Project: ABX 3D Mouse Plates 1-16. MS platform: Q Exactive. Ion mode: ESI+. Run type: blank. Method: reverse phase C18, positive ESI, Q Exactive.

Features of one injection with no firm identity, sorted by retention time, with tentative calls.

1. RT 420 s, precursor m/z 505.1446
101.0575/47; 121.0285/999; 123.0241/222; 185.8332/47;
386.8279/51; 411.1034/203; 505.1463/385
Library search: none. Formula: undetermined.

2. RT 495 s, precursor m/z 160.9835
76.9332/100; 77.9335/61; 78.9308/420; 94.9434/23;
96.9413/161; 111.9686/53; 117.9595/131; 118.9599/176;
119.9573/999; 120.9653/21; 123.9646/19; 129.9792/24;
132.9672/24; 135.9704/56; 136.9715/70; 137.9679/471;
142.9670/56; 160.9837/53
Likely inorganic or metal-containing ion.

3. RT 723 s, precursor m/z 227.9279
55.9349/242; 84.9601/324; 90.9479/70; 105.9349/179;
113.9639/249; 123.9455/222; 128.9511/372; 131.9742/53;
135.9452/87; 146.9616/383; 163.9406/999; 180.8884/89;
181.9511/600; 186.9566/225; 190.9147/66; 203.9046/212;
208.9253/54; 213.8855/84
Likely inorganic or metal-containing ion.

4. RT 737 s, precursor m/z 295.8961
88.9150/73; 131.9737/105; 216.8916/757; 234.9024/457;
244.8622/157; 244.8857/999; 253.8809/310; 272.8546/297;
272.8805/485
Likely inorganic or metal-containing ion.
